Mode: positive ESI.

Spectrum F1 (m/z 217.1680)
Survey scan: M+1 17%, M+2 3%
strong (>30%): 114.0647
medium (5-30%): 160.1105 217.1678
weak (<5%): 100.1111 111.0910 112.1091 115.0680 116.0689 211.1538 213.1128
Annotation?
By mass alone: 160.1105 C11H14N+. Eluted at 3.5 min. Energy setting: 15.

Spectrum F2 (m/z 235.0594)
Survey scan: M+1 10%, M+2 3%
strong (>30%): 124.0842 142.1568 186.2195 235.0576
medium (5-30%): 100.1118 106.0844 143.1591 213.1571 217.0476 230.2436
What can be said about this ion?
Neutral losses: H2O to 217.0476. Eluted at 3.8 min. Energy setting: 16.

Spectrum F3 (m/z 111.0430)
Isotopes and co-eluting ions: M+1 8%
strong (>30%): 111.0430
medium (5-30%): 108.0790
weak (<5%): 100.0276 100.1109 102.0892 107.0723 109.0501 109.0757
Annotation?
Not annotated. Eluted at 3.4 min. Energy setting: 6.

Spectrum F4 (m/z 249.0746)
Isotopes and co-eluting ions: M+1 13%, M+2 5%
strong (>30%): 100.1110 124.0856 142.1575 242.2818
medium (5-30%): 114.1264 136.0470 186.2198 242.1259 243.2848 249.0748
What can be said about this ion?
By mass alone: 124.0856 C6H10N3+, 100.1110 C6H14N+. Eluted at 3.5 min. Energy setting: 17.

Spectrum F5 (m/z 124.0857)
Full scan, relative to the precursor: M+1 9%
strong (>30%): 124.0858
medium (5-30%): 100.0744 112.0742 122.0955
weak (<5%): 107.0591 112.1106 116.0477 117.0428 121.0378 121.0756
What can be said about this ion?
Neutral losses: NH3 to 107.0591. By mass alone: 107.0591 C6H7N2+. Eluted at 3.6 min. Energy setting: 7.

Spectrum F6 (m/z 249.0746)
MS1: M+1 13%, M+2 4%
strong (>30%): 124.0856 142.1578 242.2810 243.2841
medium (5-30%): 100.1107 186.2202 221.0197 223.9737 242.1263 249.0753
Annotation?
By mass alone: 124.0856 C6H10N3+, 100.1107 C6H14N+. Eluted at 3.8 min. Energy setting: 17.

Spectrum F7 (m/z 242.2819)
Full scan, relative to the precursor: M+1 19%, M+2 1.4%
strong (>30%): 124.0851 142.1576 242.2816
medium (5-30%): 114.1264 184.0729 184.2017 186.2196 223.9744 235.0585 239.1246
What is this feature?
Ion formula probably C16H36N+. Eluted at 3.6 min. Energy setting: 17.

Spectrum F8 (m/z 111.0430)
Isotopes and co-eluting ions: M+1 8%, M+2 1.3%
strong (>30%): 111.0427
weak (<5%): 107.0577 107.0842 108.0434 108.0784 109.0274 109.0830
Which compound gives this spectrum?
Ion formula probably C6H7O2+. Possibly formed in the source. Eluted at 3.0 min. Energy setting: 6.

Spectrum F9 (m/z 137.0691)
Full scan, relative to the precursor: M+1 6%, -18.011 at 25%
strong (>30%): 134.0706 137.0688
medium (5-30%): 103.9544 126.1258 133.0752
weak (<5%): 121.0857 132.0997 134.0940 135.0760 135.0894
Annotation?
Unassigned. Eluted at 3.6 min. Energy setting: 8.5.

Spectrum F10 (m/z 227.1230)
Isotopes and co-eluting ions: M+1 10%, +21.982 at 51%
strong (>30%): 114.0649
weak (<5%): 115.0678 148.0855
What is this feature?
Ion formula probably C8H15N6O2+. Eluted at 3.1 min. Energy setting: 16.
Fragment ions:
- 114.0649 C4H8N3O+

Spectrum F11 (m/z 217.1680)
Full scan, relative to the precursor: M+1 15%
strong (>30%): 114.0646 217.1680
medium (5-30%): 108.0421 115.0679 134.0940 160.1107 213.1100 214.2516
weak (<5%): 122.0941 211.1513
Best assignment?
By mass alone: 160.1107 C11H14N+. Eluted at 3.6 min. Energy setting: 15.

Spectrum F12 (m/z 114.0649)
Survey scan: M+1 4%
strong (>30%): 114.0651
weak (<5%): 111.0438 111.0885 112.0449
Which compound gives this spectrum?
Ion formula probably C4H8N3O+. Eluted at 3.5 min. Energy setting: 7.

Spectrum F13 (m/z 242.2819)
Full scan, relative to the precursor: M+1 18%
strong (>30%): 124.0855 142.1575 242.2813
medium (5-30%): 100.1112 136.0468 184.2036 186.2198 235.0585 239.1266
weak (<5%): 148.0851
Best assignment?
Ion formula probably C16H36N+. Eluted at 3.4 min. Energy setting: 17.

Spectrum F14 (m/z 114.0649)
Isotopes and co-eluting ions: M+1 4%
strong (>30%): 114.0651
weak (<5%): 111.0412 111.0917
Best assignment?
Ion formula C4H8N3O+; adduct and structure open. Possibly formed in the source. Eluted at 3.3 min. Energy setting: 7.

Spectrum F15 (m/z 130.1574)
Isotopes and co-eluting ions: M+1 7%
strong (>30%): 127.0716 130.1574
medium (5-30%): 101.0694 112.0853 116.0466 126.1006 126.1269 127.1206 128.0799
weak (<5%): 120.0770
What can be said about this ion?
Not annotated. Eluted at 3.4 min. Energy setting: 8.

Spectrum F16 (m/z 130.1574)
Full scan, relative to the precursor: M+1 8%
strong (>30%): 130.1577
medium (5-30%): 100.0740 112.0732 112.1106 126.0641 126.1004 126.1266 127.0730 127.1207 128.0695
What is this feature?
No annotation. Eluted at 3.6 min. Energy setting: 8.

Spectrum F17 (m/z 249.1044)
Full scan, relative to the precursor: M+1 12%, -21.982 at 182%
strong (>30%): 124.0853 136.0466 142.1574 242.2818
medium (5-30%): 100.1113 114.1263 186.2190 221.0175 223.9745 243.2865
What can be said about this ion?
Ion formula probably C8H14N6NaO2+. Some main peaks are unassigned, so the spectrum may be mixed. Eluted at 3.2 min. Energy setting: 17.

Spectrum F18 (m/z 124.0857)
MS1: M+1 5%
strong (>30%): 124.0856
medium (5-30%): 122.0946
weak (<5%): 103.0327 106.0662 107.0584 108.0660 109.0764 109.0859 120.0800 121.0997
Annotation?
Ion formula probably C6H10N3+. This spectrum alone may not be enough to confirm it. Eluted at 3.2 min. Energy setting: 7.

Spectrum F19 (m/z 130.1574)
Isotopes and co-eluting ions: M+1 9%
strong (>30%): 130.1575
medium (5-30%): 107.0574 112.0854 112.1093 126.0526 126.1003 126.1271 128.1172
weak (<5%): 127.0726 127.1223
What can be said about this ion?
No annotation. Eluted at 3.3 min. Energy setting: 8.

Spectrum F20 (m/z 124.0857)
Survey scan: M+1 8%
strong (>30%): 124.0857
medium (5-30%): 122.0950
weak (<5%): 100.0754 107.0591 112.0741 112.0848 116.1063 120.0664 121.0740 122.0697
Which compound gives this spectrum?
Neutral losses: NH3 to 107.0591. By mass alone: 122.0697 C6H8N3+, 107.0591 C6H7N2+. Eluted at 3.4 min. Energy setting: 7.

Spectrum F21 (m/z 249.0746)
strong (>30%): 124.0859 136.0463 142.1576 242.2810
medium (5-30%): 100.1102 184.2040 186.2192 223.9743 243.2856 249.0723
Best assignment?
Unassigned. The spectrum may be mixed. Eluted at 3.3 min. Energy setting: 17.

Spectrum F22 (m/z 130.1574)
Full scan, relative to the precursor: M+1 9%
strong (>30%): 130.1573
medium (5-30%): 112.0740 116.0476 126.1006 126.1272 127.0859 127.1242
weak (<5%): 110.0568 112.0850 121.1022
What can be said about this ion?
Unknown. Eluted at 3.1 min. Energy setting: 8.

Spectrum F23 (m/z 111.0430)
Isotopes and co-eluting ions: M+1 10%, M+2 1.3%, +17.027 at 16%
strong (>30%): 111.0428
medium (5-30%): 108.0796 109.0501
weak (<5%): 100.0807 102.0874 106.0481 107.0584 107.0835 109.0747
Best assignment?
Ion formula probably C6H7O2+. Possibly formed in the source. Eluted at 3.6 min. Energy setting: 6.

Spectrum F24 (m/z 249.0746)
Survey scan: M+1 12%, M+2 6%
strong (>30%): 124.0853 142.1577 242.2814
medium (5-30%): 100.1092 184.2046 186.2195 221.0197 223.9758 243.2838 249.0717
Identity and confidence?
By mass alone: 124.0853 C6H10N3+. Eluted at 3.6 min. Energy setting: 17.

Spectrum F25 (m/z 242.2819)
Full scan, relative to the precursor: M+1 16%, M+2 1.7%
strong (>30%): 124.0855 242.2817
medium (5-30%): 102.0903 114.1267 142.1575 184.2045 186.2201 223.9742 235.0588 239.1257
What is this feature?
Ion formula probably C16H36N+. Eluted at 3.8 min. Energy setting: 17.

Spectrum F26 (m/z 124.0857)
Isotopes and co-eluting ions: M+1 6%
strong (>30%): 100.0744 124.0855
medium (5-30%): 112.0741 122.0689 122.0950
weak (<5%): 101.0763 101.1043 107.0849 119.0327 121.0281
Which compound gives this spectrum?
By mass alone: 107.0849 C8H11+. Eluted at 3.8 min. Energy setting: 7.

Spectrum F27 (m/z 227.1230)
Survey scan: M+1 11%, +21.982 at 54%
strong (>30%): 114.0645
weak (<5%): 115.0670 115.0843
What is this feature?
Ion formula C8H15N6O2+; adduct and structure open. This scan alone may not settle the call. Eluted at 3.3 min. Energy setting: 16.
Fragment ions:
- 114.0645 C4H8N3O+

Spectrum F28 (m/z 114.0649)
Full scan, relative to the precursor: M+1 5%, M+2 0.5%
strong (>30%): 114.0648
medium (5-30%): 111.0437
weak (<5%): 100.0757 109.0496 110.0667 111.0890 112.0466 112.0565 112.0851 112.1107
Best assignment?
No confident match or formula. Eluted at 3.8 min. Energy setting: 7.

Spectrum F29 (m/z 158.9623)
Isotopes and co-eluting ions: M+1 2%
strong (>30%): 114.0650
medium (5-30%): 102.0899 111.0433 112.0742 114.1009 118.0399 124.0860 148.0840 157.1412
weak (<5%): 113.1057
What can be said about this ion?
Unknown. Eluted at 3.5 min. Energy setting: 10.

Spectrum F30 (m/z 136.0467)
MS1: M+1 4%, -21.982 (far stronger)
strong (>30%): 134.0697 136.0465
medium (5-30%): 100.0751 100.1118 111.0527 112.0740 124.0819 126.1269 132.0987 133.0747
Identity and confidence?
Not annotated. Eluted at 3.2 min. Energy setting: 8.

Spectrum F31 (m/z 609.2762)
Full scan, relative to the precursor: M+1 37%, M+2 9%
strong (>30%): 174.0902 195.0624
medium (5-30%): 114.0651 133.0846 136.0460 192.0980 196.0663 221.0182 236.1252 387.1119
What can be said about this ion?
Likely Reserpine, COC(=O)C1C2CC3c4[nH]c5cc(OC)ccc5c4CCN3CC2CC(OC(=O)c2cc(OC)c(OC)c(OC)c2)C1OC (C33H40N2O9, [M+H]+). Eluted at 3.1 min. Energy setting: 46.
Fragment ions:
- 174.0902 C11H12NO+
- 195.0624 C10H11O4+
- 221.0182 C9H5N2O5+
- 236.1252 C13H18NO3+
Ranked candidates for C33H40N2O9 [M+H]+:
- 74% Reserpine, COC(=O)C1C2CC3c4[nH]c5cc(OC)ccc5c4CCN3CC2CC(OC(=O)c2cc(OC)c(OC)c(OC)c2)C1OC
- 21% Methoserpidine, COC(=O)C1C2CC3c4[nH]c5ccc(OC)cc5c4CCN3CC2CC(OC(=O)c2cc(OC)c(OC)c(OC)c2)C1OC
- 5% none of these

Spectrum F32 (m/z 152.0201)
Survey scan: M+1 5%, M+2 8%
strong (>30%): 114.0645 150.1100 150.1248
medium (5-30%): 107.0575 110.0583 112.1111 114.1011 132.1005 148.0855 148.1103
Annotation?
Not annotated. Eluted at 3.3 min. Energy setting: 9.7.

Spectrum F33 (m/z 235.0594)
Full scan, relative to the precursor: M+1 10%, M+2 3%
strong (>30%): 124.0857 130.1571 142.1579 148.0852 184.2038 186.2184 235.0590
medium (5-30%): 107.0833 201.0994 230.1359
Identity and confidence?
By mass alone: 124.0857 C6H10N3+. Eluted at 3.6 min. Energy setting: 16.

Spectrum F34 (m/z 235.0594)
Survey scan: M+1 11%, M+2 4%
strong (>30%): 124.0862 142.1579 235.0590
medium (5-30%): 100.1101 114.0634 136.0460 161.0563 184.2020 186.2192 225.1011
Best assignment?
Unknown. Eluted at 3.4 min. Energy setting: 16.

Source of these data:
Species: Homo sapiens
Instrument: Agilent 6550 QTOF
Clinical group: unexplained infertility
Material: follicular fluid
Method: HILIC positive mode
Run details: fertility status: UI; sample source: Follicular fluid
Title: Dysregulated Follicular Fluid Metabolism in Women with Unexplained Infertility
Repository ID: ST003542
